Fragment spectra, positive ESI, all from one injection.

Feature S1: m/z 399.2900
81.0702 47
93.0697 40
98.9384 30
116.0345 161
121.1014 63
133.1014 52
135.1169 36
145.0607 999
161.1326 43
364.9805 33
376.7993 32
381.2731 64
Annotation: Small ions: 145.0607 C5H9N2O3+, 133.1014 C10H13+, 121.1014 C9H13+, 116.0345 C4H6NO3+. Retention 6.1 min.

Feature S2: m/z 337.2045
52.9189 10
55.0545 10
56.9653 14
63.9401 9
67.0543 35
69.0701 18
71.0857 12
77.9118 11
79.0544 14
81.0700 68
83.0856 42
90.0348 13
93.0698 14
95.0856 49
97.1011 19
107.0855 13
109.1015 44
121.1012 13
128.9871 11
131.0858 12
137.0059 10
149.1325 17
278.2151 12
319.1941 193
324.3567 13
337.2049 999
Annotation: Precursor loses H2O to 319.1941. Formula candidates: C17H29N4OS+ (score 0.54, explains 86%). Top candidate: [M+H]+ of C17H28N4OS. Assuming C17H29N4OS+: main product ions: 319.1941 C17H27N4S+, 149.1325 C11H17+, 137.0059 C7H5OS+, 131.0858 C10H11+, 121.1012 C9H13+, 109.1015 C8H13+, 107.0855 C8H11+, 97.1011 C7H13+, 95.0856 C7H11+, 93.0698 C7H9+, 90.0348 C6H4N+, 83.0856 C6H11+, 81.0700 C6H9+, 79.0544 C6H7+, 71.0857 C5H11+, 69.0701 C5H9+, 67.0543 C5H7+, 55.0545 C4H7+. Retention 6.5 min.

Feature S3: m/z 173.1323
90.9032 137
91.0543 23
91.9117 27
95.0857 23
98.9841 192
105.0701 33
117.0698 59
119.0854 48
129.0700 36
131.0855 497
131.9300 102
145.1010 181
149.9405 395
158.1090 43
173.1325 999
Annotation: Composition C13H17+; not identified further. Retention 6.2 min.

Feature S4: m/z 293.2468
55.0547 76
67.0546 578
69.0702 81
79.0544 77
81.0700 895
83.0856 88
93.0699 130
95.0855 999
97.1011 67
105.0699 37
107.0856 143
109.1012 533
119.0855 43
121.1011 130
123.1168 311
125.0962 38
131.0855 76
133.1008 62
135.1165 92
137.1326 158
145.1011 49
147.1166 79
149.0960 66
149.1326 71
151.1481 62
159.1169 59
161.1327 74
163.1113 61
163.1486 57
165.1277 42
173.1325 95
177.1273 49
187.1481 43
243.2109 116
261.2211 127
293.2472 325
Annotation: Tentatively the lipid FA 18:3 methyl ester (C19H32O2, [M+H]+). Retention 6.2 min.
Peak assignments: 55.0547: C4H7+; 67.0546: C5H7+; 69.0702: C5H9+; 79.0544: C6H7+; 81.0700: C6H9+; 83.0856: C6H11+; 93.0699: C7H9+; 95.0855: C7H11+; 97.1011: C7H13+; 107.0856: C8H11+; 109.1012: C8H13+; 119.0855: C9H11+; 121.1011: C9H13+; 123.1168: C9H15+; 131.0855: C10H11+; 133.1008: C10H13+; 135.1165: C10H15+; 137.1326: C10H17+; 145.1011: C11H13+; 147.1166: C11H15+; 149.0960: C10H13O+; 149.1326: C11H17+; 151.1481: C11H19+; 159.1169: C12H15+; 161.1327: C12H17+; 163.1113: C11H15O+; 163.1486: C12H19+; 165.1277: C11H17O+; 177.1273: C12H17O+; 243.2109: C18H27+ (CH6O2 lost); 261.2211: C18H29O+ (CH4O lost); 293.2472: C19H33O2+ (precursor)

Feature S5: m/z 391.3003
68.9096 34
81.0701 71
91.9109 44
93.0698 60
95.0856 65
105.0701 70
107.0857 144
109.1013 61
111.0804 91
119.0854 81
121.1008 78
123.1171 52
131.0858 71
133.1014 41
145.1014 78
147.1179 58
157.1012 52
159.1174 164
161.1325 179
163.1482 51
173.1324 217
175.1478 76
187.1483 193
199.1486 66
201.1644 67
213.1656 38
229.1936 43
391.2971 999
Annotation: Small ions: 173.1324 C13H17+, 163.1482 C12H19+, 161.1325 C12H17+, 159.1174 C12H15+, 157.1012 C12H13+, 145.1014 C11H13+, 133.1014 C10H13+, 131.0858 C10H11+, 123.1171 C9H15+, 121.1008 C9H13+, 119.0854 C9H11+, 111.0804 C7H11O+, 109.1013 C8H13+, 107.0857 C8H11+, 105.0701 C8H9+, 95.0856 C7H11+, 93.0698 C7H9+, 81.0701 C6H9+. Formula candidates: C28H39O+ (score 0.38, explains 96%). Retention 6.1 min.

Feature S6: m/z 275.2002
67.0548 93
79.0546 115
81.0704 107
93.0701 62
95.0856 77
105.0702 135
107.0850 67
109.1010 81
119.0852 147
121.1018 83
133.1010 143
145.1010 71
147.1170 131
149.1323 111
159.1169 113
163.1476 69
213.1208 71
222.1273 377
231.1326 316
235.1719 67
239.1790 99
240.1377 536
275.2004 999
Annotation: Composition C18H27O2+; not identified further. Retention 6.4 min.
Peak assignments: 67.0548: C5H7+; 79.0546: C6H7+; 81.0704: C6H9+; 93.0701: C7H9+; 95.0856: C7H11+; 105.0702: C8H9+; 107.0850: C8H11+; 109.1010: C8H13+; 119.0852: C9H11+; 121.1018: C9H13+; 133.1010: C10H13+; 145.1010: C11H13+; 147.1170: C11H15+; 149.1323: C11H17+; 159.1169: C12H15+; 163.1476: C12H19+; 239.1790: C18H23+ (2 H2O lost); 275.2004: C18H27O2+ (precursor)

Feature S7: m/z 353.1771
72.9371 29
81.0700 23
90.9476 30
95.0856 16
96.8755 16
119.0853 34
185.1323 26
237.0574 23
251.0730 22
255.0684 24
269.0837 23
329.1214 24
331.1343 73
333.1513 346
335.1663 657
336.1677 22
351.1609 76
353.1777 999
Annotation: Ion C20H22FN4O+, likely [M+H]+ of C20H21FN4O; structure open. A better scan would help confirm this. Retention 6.5 min.
Peak assignments: 119.0853: C9H11+; 335.1663: C20H20FN4+ (H2O lost); 353.1777: C20H22FN4O+ (precursor)

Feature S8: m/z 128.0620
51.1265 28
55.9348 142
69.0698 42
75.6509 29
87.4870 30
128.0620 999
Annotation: Likely inorganic or metal-containing ion. A better scan would help confirm this. Retention 6.4 min.

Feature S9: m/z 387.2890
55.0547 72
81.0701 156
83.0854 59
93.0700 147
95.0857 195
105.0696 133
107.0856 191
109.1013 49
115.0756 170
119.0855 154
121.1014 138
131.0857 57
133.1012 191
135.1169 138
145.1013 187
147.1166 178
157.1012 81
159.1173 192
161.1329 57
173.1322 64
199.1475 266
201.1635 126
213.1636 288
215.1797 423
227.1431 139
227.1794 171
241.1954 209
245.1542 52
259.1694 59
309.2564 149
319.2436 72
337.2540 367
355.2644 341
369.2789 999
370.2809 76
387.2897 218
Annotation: [M+H-2H2O]+ of C25H42O5; a weak lead is Cholic Acid, Methyl Ester, COC(=O)CCC(C)C1CCC2C3C(O)CC4CC(O)CCC4(C)C3CC(O)C12C or something close to it. Likely class: Steroids and steroid derivatives. Retention 6.4 min.
Peak assignments: 55.0547: C4H7+; 81.0701: C6H9+; 83.0854: C6H11+; 93.0700: C7H9+; 95.0857: C7H11+; 105.0696: C8H9+; 107.0856: C8H11+; 109.1013: C8H13+; 115.0756: C6H11O2+; 119.0855: C9H11+; 121.1014: C9H13+; 131.0857: C10H11+; 133.1012: C10H13+; 135.1169: C10H15+; 145.1013: C11H13+; 147.1166: C11H15+; 157.1012: C12H13+; 159.1173: C12H15+; 161.1329: C12H17+; 173.1322: C13H17+; 199.1475: C15H19+; 201.1635: C15H21+; 213.1636: C16H21+; 215.1797: C16H23+; 227.1431: C16H19O+; 227.1794: C17H23+; 241.1954: C18H25+; 245.1542: C16H21O2+; 259.1694: C17H23O2+; 355.2644: C24H35O2+ (CH4O lost); 369.2789: C25H37O2+ (H2O lost); 387.2897: C25H39O3+ (precursor)

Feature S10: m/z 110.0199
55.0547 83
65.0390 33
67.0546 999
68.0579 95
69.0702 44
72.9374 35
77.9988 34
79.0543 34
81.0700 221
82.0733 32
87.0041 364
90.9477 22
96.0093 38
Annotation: Unknown. Retention 6.2 min.

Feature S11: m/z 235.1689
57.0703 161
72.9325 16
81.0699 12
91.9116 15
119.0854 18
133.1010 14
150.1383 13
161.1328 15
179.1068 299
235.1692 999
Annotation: Likely 3,5-Ditert-butyl-4-hydroxybenzaldehyde, CC(C)(C)c1cc(C=O)cc(C(C)(C)C)c1O (C15H22O2, [M+H]+). Retention 6.3 min.
Chance of each structure for C15H22O2 [M+H]+: 3,5-Ditert-butyl-4-hydroxybenzaldehyde, CC(C)(C)c1cc(C=O)cc(C(C)(C)C)c1O (87%); 3,5-Di-tert-butylsalicylaldehyde, CC(C)(C)c1cc(C=O)c(O)c(C(C)(C)C)c1 (6%); none of these (7%)
Peak assignments: 57.0703: C4H9+ (*C(C)(C)C); 81.0699: C6H9+; 119.0854: C9H11+; 133.1010: C10H13+; 161.1328: C12H17+ (C3H6O2 lost); 179.1068: C11H15O2+ (*c1cc(C=O)cc(C(C)(C)C)c1O); 235.1692: C15H23O2+ (precursor)

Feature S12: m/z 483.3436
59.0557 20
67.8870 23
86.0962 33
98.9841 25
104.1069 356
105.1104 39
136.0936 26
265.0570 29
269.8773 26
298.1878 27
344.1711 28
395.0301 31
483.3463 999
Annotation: Small ions: 104.1069 C5H14NO+, 86.0962 C5H12N+. Retention 6.3 min.

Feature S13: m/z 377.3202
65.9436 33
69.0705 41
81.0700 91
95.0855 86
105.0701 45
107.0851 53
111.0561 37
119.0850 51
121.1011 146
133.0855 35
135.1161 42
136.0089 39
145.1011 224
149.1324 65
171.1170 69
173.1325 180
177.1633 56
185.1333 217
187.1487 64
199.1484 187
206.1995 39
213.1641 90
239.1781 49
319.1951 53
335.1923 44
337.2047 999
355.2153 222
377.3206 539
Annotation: Best ion formula, uncertain: C28H41+. A better scan would help confirm this. Retention 6.5 min.

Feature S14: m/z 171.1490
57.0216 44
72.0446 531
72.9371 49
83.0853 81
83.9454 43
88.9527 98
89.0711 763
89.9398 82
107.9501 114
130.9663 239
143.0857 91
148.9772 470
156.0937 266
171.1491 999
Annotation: Tentatively 3-Cyclohexyl-1,1-dimethylurea, CN(C)C(=O)NC1CCCCC1 (C9H18N2O, [M+H]+). Retention 6.3 min.
Chance of each structure for C9H18N2O [M+H]+: 3-Cyclohexyl-1,1-dimethylurea, CN(C)C(=O)NC1CCCCC1 (54%); none of these (46%)
Peak assignments: 72.0446: C3H6NO+ (C6H13N lost); 83.0853: C6H11+ (C3H8N2O lost); 89.0711: C3H9N2O+ (C6H10 lost); 171.1491: C9H19N2O+ (precursor)

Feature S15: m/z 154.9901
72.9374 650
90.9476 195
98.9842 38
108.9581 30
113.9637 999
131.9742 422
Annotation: Likely inorganic or metal-containing ion. Retention 6.1 min.

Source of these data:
Organism: Mus musculus
MS platform: Q Exactive
Preparation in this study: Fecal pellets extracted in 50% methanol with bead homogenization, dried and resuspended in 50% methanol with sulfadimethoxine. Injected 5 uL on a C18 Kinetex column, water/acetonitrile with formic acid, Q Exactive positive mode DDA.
Time: day 48
Treatment: heat-killed Mycobacterium vaccae immunization (vs vehicle)
Strain: C57BL/6N
Setting: normal light:dark cycle
Latitude and longitude as deposited: 40.10 N, 107.25 W
Social defeat: SHC
Method: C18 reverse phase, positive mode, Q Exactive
Material: feces
Study: ONR Primary - Stool
Repository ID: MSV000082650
